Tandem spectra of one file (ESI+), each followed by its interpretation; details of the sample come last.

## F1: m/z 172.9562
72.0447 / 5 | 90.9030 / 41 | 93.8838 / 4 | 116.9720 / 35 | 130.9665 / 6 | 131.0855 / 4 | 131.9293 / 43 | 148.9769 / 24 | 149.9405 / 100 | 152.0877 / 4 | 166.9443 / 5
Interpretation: Reads as inorganic or metal-containing ion. Elutes at 8.4 min.

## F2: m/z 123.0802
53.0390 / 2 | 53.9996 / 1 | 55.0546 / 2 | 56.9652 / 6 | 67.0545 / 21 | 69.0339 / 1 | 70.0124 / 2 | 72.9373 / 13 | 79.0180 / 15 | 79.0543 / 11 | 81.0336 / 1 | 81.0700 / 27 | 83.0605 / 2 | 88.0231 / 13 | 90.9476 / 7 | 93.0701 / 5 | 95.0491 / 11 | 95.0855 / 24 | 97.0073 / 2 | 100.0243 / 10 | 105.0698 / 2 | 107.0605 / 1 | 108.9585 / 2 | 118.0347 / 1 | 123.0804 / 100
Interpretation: Ion C8H11O+, likely [M+H]+ of C8H10O; structure open. Elutes at 4.3 min.
Annotated peaks: m/z 53.0390 C4H5+ (C4H6O lost); m/z 55.0546 C4H7+ (C4H4O lost); m/z 67.0545 C5H7+ (C3H4O lost); m/z 69.0339 C4H5O+ (C4H6 lost); m/z 79.0180 C5H3O+ (C3H8 lost); m/z 79.0543 C6H7+ (C2H4O lost); m/z 81.0336 C5H5O+ (C3H6 lost); m/z 81.0700 C6H9+ (C2H2O lost); m/z 93.0701 C7H9+ (CH2O lost); m/z 95.0491 C6H7O+ (C2H4 lost); m/z 95.0855 C7H11+ (CO lost); m/z 105.0698 C8H9+ (H2O lost); m/z 123.0804 C8H11O+ precursor

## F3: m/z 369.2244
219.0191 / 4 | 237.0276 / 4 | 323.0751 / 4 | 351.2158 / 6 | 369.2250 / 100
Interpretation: Composition C18H34NaO6+; not identified further. This scan alone may not settle the call. Elutes at 3.1 min.

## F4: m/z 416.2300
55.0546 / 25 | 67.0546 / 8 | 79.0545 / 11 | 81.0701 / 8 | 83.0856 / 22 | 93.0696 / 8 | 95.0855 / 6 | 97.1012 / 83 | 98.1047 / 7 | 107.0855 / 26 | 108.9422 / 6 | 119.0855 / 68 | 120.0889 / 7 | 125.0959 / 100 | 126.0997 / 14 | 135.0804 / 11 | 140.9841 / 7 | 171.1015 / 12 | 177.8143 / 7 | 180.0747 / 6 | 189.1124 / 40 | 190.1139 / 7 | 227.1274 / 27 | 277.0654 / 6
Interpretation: By mass alone: 171.1015 C9H15O3+, 135.0804 C9H11O+, 125.0959 C8H13O+, 119.0855 C9H11+, 107.0855 C8H11+, 97.1012 C7H13+, 95.0855 C7H11+, 93.0696 C7H9+, 83.0856 C6H11+, 81.0701 C6H9+, 79.0545 C6H7+, 67.0546 C5H7+, 55.0546 C4H7+. Candidate ion formulas, none certain: C24H31N3NaO2+ (score 0.09, explains 88%). Elutes at 5.5 min.

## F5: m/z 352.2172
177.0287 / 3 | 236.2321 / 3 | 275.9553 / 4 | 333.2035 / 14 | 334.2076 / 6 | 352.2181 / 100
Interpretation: Tentative composition C18H32NaO5+. The selected precursor is its M+1 isotope peak. Elutes at 3.5 min.

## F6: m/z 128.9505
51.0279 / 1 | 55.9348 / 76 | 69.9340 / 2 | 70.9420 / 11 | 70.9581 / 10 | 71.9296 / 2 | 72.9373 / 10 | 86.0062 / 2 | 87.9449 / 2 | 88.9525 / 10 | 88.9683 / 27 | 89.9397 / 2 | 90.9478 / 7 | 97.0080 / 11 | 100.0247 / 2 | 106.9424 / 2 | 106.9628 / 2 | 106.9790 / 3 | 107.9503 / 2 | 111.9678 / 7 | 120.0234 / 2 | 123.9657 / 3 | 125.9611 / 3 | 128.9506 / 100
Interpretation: Reads as inorganic or metal-containing ion. Elutes at 0.1 min.

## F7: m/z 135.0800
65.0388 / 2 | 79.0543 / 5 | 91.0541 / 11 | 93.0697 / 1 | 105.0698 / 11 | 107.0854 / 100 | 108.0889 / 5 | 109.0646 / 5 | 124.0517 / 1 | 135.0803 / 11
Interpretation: Ion C9H11O+, likely [M+H]+ of C9H10O; structure open. Elutes at 5.5 min.
Annotated peaks: m/z 79.0543 C6H7+ (C3H4O lost); m/z 91.0541 C7H7+ (C2H4O lost); m/z 105.0698 C8H9+ (CH2O lost); m/z 107.0854 C8H11+ (CO lost); m/z 109.0646 C7H9O+ (C2H2 lost); m/z 135.0803 C9H11O+ precursor
Ranked candidates for C9H10O [M+H]+: 3,4-Dimethylbenzaldehyde, Cc1ccc(C=O)cc1C, p=15%; 2,4-Dimethylbenzaldehyde, Cc1ccc(C=O)c(C)c1, p=7%; 3,5-Dimethylbenzaldehyde, Cc1cc(C)cc(C=O)c1, p=4%; other, p=74%

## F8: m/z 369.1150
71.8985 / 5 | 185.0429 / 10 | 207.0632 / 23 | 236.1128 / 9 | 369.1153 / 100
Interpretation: Ion C15H22NaO9+, likely [M+Na]+ of C15H22O9; structure open. Elutes at 0.6 min.
Annotated peaks: m/z 185.0429 C6H10NaO5+; m/z 207.0632 C9H12NaO4+; m/z 369.1153 C15H22NaO9+ precursor

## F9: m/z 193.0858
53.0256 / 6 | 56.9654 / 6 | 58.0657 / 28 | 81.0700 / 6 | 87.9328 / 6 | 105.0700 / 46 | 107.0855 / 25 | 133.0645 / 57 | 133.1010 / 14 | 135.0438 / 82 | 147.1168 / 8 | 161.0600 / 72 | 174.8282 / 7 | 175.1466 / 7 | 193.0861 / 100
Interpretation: Tentatively Sinapyl alcohol, COc1cc(C=CCO)cc(OC)c1O or a related isomer (C11H14O4, [M+H-H2O]+). Elutes at 3.1 min.
Annotated peaks: m/z 81.0700 C6H9+; m/z 105.0700 C8H9+ (C3H4O3 lost); m/z 107.0855 C8H11+ (C3H2O3 lost); m/z 133.0645 C9H9O+ (C2H4O2 lost); m/z 135.0438 C8H7O2+ (C3H6O lost); m/z 161.0600 C10H9O2+ (CH4O lost); m/z 193.0861 C11H13O3+ precursor
Ranked candidates for C11H14O4 [M+H-H2O]+: Sinapyl alcohol, COc1cc(C=CCO)cc(OC)c1O, p=17%; other, p=83%

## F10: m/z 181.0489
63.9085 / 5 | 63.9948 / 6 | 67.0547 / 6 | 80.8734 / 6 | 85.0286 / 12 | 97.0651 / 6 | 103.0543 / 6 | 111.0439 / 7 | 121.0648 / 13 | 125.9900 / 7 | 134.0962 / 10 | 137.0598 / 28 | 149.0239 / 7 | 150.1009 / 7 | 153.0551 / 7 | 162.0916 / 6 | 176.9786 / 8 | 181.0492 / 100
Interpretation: Tentative composition C9H9O4+. Elutes at 0.5 min.
Annotated peaks: m/z 63.9948 C4O+•; m/z 67.0547 C5H7+; m/z 85.0286 C4H5O2+ (C5H4O2 lost); m/z 97.0651 C6H9O+ (C3O3 lost); m/z 103.0543 C8H7+ (CH2O4 lost); m/z 111.0439 C6H7O2+ (C3H2O2 lost); m/z 137.0598 C8H9O2+ (CO2 lost); m/z 149.0239 C8H5O3+ (CH4O lost); m/z 153.0551 C8H9O3+ (CO lost); m/z 181.0492 C9H9O4+ precursor

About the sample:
Sample origin: Homo sapiens
Acquired on: Q Exactive
Material: stool
Extract: ethanol-water (9:1)
Treatment: sleep restriction/sleep loss
Time: visit 2
Method: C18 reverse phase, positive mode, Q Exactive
Dataset: ONR Primary - Stool
Keywords: metabolomics, GNPS, Humans, Sleep
